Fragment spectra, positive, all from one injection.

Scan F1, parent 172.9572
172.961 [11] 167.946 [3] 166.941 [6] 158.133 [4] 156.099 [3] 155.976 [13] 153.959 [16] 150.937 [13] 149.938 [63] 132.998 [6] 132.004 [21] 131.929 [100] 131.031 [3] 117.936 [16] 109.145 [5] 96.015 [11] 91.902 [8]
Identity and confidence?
Likely inorganic or metal-containing ion. This scan alone may not settle the call. (p = 0.78). It comes off at 6.7 min.

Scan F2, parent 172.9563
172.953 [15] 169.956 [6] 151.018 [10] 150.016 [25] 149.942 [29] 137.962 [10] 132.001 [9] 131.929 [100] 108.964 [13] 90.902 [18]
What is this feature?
Likely inorganic or metal-containing ion. (p = 0.80). It comes off at 6.7 min.

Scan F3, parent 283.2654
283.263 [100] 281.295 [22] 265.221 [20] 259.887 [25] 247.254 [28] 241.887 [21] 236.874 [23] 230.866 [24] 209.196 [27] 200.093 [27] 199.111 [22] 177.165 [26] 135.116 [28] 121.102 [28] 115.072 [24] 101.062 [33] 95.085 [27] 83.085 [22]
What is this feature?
Tentative composition C18H35O2+. This scan alone may not settle the call. Much of the strong signal is not assigned to this ion. It comes off at 6.8 min.

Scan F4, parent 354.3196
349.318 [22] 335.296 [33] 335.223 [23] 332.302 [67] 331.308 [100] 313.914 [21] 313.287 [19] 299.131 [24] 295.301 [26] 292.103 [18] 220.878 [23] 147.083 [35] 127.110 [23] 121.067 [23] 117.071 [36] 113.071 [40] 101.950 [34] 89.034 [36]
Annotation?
Formula: undetermined. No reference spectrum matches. It comes off at 6.8 min.

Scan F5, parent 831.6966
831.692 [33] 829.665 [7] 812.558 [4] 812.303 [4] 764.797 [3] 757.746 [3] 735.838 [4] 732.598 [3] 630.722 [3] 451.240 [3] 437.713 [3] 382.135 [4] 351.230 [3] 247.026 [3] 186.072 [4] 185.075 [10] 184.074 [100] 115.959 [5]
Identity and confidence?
Likely the lipid SM 42:1;O3 (C47H95N2O7P, [M+H]+). This scan alone may not settle the call. (p = 0.70). It comes off at 7.0 min.
Peak assignments: 184.074 C5H15NO4P+; 831.692 C47H96N2O7P+ (precursor)

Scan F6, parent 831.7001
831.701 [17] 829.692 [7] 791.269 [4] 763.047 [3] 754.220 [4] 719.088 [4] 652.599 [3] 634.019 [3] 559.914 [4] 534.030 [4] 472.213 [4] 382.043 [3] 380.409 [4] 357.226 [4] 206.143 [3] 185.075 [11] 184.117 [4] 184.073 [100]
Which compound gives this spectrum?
Likely the lipid SM 42:1;O3 (C47H95N2O7P, [M+H]+). This scan alone may not settle the call. (p = 0.70). It comes off at 7.0 min.
Peak assignments: 184.073 C5H15NO4P+; 831.701 C47H96N2O7P+ (precursor)

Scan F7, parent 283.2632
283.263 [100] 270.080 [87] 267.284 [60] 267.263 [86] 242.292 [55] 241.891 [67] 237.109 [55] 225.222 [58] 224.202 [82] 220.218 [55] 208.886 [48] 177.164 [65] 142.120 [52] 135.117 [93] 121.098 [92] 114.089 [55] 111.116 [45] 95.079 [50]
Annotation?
Likely formula C18H34O2 ([M+H]+, ion C18H35O2+). Much of the strong signal is not assigned to this ion. It comes off at 7.1 min.

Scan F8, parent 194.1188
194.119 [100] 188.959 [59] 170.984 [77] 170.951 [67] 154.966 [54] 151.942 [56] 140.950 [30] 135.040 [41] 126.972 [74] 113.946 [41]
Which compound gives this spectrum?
Tentative composition C11H16NO2+. This scan alone may not settle the call. Much of the strong signal is not assigned to this ion. It comes off at 7.1 min.

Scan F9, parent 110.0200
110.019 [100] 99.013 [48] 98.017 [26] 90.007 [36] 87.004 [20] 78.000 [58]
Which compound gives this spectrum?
Probably not a sample metabolite as such: magnesium adduct ion, MgC2H7O2Na+. This scan alone may not settle the call. (p = 0.77). It comes off at 7.1 min.

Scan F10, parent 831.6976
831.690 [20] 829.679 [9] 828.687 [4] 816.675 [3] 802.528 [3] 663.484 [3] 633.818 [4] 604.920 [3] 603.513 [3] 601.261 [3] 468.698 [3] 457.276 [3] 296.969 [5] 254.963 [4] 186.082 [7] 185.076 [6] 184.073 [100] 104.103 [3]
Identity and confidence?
Likely formula C47H95N2O7P ([M+H]+, ion C47H96N2O7P+). This scan alone may not settle the call. (p = 0.71). It comes off at 7.1 min.
Peak assignments: 184.073 C5H15NO4P+; 831.690 C47H96N2O7P+ (precursor)

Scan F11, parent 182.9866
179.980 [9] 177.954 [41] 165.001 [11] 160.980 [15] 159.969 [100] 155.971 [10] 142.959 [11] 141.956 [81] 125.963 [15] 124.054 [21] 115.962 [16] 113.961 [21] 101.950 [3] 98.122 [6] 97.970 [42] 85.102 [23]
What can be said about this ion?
Likely inorganic or metal-containing ion. This scan alone may not settle the call. (p = 0.60). It comes off at 7.1 min.

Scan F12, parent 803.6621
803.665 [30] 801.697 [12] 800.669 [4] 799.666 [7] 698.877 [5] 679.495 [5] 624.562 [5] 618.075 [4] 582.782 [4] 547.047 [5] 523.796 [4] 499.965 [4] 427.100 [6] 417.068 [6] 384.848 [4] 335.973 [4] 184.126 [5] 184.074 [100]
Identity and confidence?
A weak lead: SM 40:1;O3, C45H91N2O7P, [M+H]+. (p = 0.57). It comes off at 7.1 min.
Peak assignments: 184.074 C5H15NO4P+; 803.665 C45H92N2O7P+ (precursor)

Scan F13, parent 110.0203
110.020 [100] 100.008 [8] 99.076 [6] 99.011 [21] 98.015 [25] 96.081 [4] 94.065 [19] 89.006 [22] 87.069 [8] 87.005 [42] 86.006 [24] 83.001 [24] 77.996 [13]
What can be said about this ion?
Formula: undetermined. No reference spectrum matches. It comes off at 7.1 min.

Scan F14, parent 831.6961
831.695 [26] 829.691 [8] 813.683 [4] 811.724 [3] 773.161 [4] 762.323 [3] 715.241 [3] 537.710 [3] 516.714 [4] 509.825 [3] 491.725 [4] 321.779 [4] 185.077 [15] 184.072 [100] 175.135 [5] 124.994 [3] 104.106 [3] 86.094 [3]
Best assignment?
Likely formula C47H95N2O7P ([M+H]+, ion C47H96N2O7P+). It comes off at 7.3 min.

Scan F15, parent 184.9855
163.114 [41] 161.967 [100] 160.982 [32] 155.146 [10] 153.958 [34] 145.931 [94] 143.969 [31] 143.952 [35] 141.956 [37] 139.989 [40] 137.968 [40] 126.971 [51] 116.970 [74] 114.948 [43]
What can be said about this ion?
Likely inorganic or metal-containing ion. This scan alone may not settle the call. (p = 0.64). It comes off at 7.3 min.

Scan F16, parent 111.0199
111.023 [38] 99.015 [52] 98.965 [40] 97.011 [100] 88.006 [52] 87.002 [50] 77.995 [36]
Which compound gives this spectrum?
Tentative composition C2H8O3P+. This scan alone may not settle the call. Much of the strong signal is not assigned to this ion. It comes off at 7.3 min.

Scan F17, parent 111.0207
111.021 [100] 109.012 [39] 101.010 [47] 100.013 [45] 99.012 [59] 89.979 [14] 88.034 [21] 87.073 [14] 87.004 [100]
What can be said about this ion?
Tentative composition C2H8O3P+. Much of the strong signal is not assigned to this ion. It comes off at 7.3 min.

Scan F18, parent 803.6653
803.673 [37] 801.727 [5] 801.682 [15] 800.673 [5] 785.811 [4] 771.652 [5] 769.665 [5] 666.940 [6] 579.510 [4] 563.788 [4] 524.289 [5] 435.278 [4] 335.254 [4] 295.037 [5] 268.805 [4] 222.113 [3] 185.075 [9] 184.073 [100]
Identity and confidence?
Likely the lipid SM 40:1;O3 (C45H91N2O7P, [M+H]+). (p = 0.74). It comes off at 7.4 min.
Peak assignments: 184.073 C5H15NO4P+

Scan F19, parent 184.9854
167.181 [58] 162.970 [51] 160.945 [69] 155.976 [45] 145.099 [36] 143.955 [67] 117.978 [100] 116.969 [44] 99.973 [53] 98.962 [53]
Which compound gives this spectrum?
Likely inorganic or metal-containing ion. This scan alone may not settle the call. (p = 0.75). It comes off at 7.4 min.

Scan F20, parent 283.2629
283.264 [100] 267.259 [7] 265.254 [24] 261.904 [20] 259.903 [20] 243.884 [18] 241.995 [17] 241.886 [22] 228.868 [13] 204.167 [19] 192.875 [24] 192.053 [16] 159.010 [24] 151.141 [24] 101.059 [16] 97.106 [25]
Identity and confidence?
Tentative composition C18H35O2+. It comes off at 7.4 min.

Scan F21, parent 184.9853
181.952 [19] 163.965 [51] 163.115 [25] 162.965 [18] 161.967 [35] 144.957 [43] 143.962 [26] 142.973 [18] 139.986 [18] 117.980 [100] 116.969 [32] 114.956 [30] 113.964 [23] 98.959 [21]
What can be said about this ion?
Likely inorganic or metal-containing ion. This scan alone may not settle the call. (p = 0.75). It comes off at 7.4 min.

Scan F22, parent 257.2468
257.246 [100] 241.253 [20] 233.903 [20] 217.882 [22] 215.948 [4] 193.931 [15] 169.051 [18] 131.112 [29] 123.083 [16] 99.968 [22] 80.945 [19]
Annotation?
Tentative composition C16H33O2+. This scan alone may not settle the call. It comes off at 7.4 min.

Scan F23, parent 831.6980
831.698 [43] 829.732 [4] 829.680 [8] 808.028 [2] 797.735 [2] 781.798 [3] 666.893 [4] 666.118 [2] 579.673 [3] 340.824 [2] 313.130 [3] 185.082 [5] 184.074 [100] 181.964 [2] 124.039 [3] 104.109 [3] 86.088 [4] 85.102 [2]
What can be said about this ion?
Likely formula C47H95N2O7P ([M+H]+, ion C47H96N2O7P+). (p = 0.81). It comes off at 7.5 min.
Peak assignments: 184.074 C5H15NO4P+; 185.082 C9H13O4+; 831.698 C47H96N2O7P+ (precursor)

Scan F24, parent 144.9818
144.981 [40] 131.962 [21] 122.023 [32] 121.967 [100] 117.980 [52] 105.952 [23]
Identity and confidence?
Tentative composition C2H7ClO3P+. Much of the strong signal is not assigned to this ion. It comes off at 7.5 min.

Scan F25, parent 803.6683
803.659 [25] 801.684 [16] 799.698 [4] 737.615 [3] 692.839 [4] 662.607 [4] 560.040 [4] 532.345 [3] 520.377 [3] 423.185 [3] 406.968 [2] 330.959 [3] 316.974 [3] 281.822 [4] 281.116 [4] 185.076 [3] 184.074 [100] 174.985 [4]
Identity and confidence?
A weak lead: SM 40:1;O3, C45H91N2O7P, [M+H]+. This scan alone may not settle the call. (p = 0.64). It comes off at 7.5 min.
Peak assignments: 184.074 C5H15NO4P+; 803.659 C45H92N2O7P+ (precursor)

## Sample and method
MS platform: maXis
Method: C18 reverse phase, ESI positive, maXis
Run type: blank
Project: Children Saliva
